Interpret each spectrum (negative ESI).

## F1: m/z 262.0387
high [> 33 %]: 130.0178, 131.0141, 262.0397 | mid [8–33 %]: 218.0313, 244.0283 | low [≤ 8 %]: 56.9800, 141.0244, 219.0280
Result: Likely metal adduct ion. (p = 0.60). tR 560 s. Collision energy 40.

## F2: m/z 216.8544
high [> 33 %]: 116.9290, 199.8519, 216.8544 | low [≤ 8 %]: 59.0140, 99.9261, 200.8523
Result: Likely inorganic or metal-containing ion. (p = 0.80). tR 561 s. Collision energy 40.

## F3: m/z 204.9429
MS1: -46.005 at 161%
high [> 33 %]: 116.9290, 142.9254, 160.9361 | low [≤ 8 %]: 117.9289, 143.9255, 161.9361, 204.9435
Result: Likely inorganic or metal-containing ion. (p = 0.80). tR 561 s. Collision energy 40.

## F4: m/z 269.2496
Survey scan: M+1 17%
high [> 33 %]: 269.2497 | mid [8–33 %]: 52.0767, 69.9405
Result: Best ion formula, uncertain: C17H33O2-. A better scan would help confirm this. tR 561 s. Collision energy 40.

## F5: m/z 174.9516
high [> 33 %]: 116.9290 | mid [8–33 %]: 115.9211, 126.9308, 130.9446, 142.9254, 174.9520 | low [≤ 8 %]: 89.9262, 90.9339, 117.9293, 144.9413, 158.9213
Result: Likely inorganic or metal-containing ion. (p = 0.80). tR 562 s. Collision energy 40.

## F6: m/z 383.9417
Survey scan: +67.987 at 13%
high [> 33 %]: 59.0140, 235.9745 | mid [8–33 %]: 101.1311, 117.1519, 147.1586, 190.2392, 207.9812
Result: Likely inorganic or metal-containing ion. A better scan would help confirm this. (p = 0.78). tR 562 s. Collision energy 40.

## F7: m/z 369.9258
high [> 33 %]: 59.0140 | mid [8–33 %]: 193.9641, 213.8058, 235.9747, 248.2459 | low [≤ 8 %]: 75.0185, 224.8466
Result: Likely inorganic or metal-containing ion. (p = 0.80). tR 562 s. Collision energy 40.

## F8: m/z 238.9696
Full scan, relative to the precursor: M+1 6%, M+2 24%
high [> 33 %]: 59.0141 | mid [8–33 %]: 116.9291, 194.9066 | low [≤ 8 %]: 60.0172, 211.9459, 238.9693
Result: Tentative formulas, best first: C6H7O6S2- (score 0.62, explains 46%). The first would be C6H8O6S2 as [M-H]-. tR 562 s. Collision energy 40.

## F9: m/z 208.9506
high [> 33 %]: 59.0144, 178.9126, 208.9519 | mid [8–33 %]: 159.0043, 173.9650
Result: Likely inorganic or metal-containing ion. A better scan would help confirm this. (p = 0.78). tR 563 s. Collision energy 40.

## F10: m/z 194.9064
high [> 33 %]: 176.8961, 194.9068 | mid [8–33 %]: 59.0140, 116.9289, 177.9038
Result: Likely inorganic or metal-containing ion. (p = 0.80). tR 563 s. Collision energy 40.

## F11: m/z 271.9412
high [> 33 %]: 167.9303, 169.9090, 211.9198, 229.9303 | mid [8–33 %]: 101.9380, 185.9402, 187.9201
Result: Likely inorganic or metal-containing ion. (p = 0.80). tR 564 s. Collision energy 40.

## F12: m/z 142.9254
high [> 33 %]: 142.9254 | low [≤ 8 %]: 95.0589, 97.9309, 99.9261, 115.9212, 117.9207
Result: Best ion formula, uncertain: C3BrN2-. A better scan would help confirm this. tR 565 s. Collision energy 40.

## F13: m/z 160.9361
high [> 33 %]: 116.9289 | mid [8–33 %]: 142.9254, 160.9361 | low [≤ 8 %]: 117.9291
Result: Likely inorganic or metal-containing ion. (p = 0.80). tR 569 s. Collision energy 40.

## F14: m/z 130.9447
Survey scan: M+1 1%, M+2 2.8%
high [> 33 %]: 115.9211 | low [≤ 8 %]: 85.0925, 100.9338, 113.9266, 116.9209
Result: Likely inorganic or metal-containing ion. (p = 0.80). tR 570 s. Collision energy 40.

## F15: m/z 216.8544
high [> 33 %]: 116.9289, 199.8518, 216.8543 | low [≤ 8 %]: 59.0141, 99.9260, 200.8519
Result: Likely inorganic or metal-containing ion. (p = 0.80). tR 571 s. Collision energy 40.

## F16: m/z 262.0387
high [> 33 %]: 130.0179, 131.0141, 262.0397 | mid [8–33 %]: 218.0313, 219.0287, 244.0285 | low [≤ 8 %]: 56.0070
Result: Likely metal adduct ion. (p = 0.60). tR 571 s. Collision energy 40.

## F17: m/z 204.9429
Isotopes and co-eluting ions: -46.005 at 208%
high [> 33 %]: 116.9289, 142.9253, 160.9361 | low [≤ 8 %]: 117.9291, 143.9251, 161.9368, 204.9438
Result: Likely inorganic or metal-containing ion. (p = 0.80). tR 571 s. Collision energy 40.

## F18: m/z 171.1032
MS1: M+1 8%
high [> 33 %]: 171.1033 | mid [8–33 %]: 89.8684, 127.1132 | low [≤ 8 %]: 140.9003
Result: Ion formula C9H15O3-; adduct and structure open. tR 573 s. Collision energy 40.

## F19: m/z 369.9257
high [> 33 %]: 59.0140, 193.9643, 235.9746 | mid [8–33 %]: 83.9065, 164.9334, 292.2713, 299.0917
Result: Likely inorganic or metal-containing ion. (p = 0.80). tR 573 s. Collision energy 40.

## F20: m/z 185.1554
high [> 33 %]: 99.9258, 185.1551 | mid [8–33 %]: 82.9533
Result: Ion formula C11H21O2-; adduct and structure open. A better scan would help confirm this. The spectrum may be mixed. tR 574 s. Collision energy 40.

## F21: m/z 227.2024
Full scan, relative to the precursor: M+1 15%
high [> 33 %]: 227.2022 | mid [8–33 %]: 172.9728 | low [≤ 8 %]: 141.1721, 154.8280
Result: Ion formula C14H27O2-; adduct and structure open. tR 577 s. Collision energy 40.

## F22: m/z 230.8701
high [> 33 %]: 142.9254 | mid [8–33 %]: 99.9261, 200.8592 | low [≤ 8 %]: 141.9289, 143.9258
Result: Likely inorganic or metal-containing ion. (p = 0.80) The spectrum may be mixed. tR 578 s. Collision energy 40.

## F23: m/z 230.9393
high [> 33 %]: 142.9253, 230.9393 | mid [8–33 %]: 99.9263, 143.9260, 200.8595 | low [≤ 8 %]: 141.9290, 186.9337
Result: Likely inorganic or metal-containing ion. (p = 0.80) The spectrum may be mixed. tR 581 s. Collision energy 40.

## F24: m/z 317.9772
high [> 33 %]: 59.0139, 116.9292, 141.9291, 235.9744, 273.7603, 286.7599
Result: Reads as salt cluster ion (C6H11NO8PNaK-). (p = 0.83). tR 581 s. Collision energy 40.

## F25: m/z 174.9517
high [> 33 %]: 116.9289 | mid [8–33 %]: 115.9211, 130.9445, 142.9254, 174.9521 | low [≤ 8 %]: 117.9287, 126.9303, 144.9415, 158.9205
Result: Likely inorganic or metal-containing ion. (p = 0.80). tR 582 s. Collision energy 40.

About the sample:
Species: Mus musculus
Mass spectrometer: Thermo Q Exactive HF hybrid Orbitrap
Material: anterior cingulate cortex
Genotype: Shank3b knockout
This injection: chromatography: Reversed phase; Thermo Hypersil GOLD aQ (100 x 2.1mm,1.9um); sample source: Anterior Cingulate Cortex; treatment: KO
Dataset: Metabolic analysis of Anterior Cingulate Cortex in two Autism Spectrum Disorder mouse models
